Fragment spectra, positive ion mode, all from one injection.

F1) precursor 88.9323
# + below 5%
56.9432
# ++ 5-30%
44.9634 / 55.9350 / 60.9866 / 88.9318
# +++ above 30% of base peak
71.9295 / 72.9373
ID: Likely inorganic or metal-containing ion. Eluted at 30.6 min.

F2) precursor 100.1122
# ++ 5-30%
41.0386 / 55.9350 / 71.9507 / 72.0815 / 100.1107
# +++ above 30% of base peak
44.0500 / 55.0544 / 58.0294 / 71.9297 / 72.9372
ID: Losses from the precursor: C2H4 to 72.0815, C2H7N to 55.0544, C4H8 to 44.0500. C6H14N+; most likely C6H13N as [M+H]+. No structure assigned. Some main peaks are unassigned, so the spectrum may be mixed. Eluted at 30.7 min.

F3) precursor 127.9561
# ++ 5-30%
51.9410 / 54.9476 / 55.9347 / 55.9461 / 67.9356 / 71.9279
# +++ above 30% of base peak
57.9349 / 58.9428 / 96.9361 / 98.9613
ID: Likely inorganic or metal-containing ion. Eluted at 30.8 min.

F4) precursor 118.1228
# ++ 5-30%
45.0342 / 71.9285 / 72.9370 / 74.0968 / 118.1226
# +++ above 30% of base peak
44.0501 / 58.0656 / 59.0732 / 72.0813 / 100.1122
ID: Losses from the precursor: H2O to 100.1122, C2H6O to 72.0813. Likely N,N-Diethylethanolamine, CCN(CC)CCO (C6H15NO, [M+H]+). Class: Organonitrogen compounds. Eluted at 30.8 min.
Chance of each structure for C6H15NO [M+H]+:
0.80 N,N-Diethylethanolamine, CCN(CC)CCO
0.20 something else

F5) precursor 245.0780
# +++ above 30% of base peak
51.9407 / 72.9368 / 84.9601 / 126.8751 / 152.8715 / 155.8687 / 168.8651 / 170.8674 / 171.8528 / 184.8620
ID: Ion formula probably C12H14NaO4+. Some main peaks are unassigned, so the spectrum may be mixed. Eluted at 30.9 min.

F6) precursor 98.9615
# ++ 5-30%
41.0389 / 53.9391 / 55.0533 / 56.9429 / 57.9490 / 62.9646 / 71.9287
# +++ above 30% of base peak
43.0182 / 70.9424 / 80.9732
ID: Likely inorganic or metal-containing ion. Eluted at 30.9 min.

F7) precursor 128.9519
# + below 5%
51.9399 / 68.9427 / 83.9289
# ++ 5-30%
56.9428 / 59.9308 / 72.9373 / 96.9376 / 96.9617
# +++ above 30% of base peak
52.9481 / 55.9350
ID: Likely inorganic or metal-containing ion. Eluted at 31.0 min.

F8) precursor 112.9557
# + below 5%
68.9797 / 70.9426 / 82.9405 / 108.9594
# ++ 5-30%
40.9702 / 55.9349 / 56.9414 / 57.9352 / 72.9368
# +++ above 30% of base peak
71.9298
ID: Likely inorganic or metal-containing ion. Eluted at 31.0 min.

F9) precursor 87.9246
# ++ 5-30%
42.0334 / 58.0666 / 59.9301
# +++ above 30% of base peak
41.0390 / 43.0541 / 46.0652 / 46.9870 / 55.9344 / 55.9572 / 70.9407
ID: Losses from the precursor: CO to 59.9301. No formula scored well. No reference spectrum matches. Eluted at 31.1 min.

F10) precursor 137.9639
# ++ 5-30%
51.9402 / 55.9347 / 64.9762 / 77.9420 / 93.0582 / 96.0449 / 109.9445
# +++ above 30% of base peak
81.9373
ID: Likely inorganic or metal-containing ion. Eluted at 31.2 min.

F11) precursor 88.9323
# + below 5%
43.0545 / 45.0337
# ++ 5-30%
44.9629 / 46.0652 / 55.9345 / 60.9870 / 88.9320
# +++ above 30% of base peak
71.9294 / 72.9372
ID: Likely inorganic or metal-containing ion. Eluted at 31.2 min.

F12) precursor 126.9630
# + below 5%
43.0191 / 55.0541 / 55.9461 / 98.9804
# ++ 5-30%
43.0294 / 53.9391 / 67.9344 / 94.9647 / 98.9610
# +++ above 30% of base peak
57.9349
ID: Likely inorganic or metal-containing ion. Eluted at 31.2 min.

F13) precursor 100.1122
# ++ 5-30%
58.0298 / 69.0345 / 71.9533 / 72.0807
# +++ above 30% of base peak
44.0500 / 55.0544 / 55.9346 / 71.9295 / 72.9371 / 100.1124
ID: Losses from the precursor: C2H4 to 72.0807, C2H7N to 55.0544, C4H8 to 44.0500. C6H14N+; most likely C6H13N as [M+H]+. No structure assigned. Some main peaks are unassigned, so the spectrum may be mixed. Eluted at 31.3 min.

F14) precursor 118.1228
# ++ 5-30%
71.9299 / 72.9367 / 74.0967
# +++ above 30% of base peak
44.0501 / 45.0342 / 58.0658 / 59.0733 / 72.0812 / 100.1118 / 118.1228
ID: Losses from the precursor: H2O to 100.1118, C2H6O to 72.0812. Likely N,N-Diethylethanolamine, CCN(CC)CCO (C6H15NO, [M+H]+). Class: Organonitrogen compounds. Eluted at 31.3 min.
Chance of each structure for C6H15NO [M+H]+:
0.80 N,N-Diethylethanolamine, CCN(CC)CCO
0.20 something else

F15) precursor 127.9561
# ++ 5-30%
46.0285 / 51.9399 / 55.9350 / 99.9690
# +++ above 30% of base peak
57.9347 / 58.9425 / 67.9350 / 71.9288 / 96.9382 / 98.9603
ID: Likely inorganic or metal-containing ion. Eluted at 31.5 min.

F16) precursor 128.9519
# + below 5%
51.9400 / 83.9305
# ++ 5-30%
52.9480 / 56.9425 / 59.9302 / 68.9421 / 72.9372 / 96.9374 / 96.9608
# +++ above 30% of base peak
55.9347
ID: Likely inorganic or metal-containing ion. Eluted at 31.5 min.

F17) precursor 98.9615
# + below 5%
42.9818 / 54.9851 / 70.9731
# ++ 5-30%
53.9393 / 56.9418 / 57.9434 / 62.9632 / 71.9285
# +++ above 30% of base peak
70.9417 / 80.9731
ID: Likely inorganic or metal-containing ion. Eluted at 31.6 min.

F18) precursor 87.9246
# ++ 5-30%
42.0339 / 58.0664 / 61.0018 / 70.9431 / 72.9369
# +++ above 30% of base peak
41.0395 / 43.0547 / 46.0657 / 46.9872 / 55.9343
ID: No formula scored well. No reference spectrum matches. Eluted at 31.6 min.

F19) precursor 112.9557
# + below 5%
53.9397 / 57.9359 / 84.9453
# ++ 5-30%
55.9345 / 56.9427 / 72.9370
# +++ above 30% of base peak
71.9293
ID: Likely inorganic or metal-containing ion. Eluted at 31.7 min.

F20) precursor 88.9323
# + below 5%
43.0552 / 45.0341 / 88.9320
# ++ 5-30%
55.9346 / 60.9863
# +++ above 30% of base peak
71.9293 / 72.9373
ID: Likely inorganic or metal-containing ion. Eluted at 31.7 min.

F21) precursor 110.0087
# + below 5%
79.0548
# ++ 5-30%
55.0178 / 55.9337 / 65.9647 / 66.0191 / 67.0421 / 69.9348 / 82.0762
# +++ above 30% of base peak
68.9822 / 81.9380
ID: Likely inorganic or metal-containing ion. Eluted at 31.7 min.

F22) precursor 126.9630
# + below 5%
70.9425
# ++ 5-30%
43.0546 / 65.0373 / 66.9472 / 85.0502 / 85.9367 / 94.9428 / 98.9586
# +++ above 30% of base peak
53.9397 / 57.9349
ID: Likely inorganic or metal-containing ion. Eluted at 31.8 min.

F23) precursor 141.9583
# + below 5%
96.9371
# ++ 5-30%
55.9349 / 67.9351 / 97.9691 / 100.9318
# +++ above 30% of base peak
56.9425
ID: Likely inorganic or metal-containing ion. Eluted at 31.9 min.

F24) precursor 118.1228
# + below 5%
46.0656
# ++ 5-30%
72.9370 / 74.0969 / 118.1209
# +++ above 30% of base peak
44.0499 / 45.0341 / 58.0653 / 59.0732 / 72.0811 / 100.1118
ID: Losses from the precursor: H2O to 100.1118, C2H6O to 72.0811. Likely N,N-Diethylethanolamine, CCN(CC)CCO (C6H15NO, [M+H]+). Class: Organonitrogen compounds. Eluted at 31.9 min.
Chance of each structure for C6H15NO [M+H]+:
0.80 N,N-Diethylethanolamine, CCN(CC)CCO
0.20 something else

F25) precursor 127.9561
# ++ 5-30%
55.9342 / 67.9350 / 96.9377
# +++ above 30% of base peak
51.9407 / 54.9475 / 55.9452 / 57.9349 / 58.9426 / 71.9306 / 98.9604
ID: Likely inorganic or metal-containing ion. Eluted at 32.0 min.

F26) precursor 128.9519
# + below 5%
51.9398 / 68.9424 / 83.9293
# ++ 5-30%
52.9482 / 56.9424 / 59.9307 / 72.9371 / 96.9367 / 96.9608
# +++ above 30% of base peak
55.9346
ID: Likely inorganic or metal-containing ion. Eluted at 32.1 min.

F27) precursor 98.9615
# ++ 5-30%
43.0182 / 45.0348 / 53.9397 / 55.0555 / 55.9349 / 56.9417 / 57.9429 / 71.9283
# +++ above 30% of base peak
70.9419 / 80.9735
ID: Likely inorganic or metal-containing ion. Eluted at 32.1 min.

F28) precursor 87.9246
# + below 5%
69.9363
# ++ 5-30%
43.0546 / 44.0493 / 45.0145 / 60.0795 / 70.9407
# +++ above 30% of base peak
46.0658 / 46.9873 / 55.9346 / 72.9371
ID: No formula scored well. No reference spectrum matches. Eluted at 32.2 min.

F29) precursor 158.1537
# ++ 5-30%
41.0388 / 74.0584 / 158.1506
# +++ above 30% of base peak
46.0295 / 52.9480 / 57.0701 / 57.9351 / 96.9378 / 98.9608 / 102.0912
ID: Losses from the precursor: C4H8 to 102.0912. C9H20NO+; most likely C9H19NO as [M+H]+. No structure assigned. Eluted at 32.2 min.

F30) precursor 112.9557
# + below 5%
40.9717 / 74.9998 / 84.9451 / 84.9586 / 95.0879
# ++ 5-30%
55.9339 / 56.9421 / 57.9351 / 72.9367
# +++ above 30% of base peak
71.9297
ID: Likely inorganic or metal-containing ion. Eluted at 32.3 min.

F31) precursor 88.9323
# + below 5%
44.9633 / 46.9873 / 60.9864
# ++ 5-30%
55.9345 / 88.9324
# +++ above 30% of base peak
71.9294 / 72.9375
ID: Likely inorganic or metal-containing ion. Eluted at 32.3 min.

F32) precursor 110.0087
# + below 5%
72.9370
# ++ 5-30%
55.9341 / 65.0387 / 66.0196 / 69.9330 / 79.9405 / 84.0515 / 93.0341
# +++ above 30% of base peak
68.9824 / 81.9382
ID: Likely inorganic or metal-containing ion. Eluted at 32.3 min.

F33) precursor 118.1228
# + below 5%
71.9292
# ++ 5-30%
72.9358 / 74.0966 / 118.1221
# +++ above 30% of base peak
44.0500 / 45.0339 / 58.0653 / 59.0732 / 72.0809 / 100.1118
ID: Losses from the precursor: H2O to 100.1118, C2H6O to 72.0809. Likely N,N-Diethylethanolamine, CCN(CC)CCO (C6H15NO, [M+H]+). Class: Organonitrogen compounds. Eluted at 32.4 min.
Chance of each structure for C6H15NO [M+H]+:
0.80 N,N-Diethylethanolamine, CCN(CC)CCO
0.20 something else

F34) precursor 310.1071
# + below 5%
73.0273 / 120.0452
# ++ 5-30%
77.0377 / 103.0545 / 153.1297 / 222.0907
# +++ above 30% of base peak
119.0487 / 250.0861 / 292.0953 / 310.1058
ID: Losses from the precursor: H2O to 292.0953, C2H4O2 to 250.0861. Tentatively O=C(O)CCc1nc(-c2ccc(O)cc2)c(-c2ccccc2)o1 or a related isomer (C18H15NO4, [M+H]+). Class: Azoles. Eluted at 32.5 min.
Chance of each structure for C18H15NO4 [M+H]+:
0.32 O=C(O)CCc1nc(-c2ccc(O)cc2)c(-c2ccccc2)o1
0.11 O=C(O)CCc1nc(-c2ccccc2)c(-c2ccc(O)cc2)o1
0.57 something else

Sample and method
Source: Homo sapiens
Instrument: 6545 Q-TOF LC/MS
Dataset: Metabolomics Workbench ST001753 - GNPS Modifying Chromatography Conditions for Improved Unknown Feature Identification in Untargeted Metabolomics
Tags: GNPS
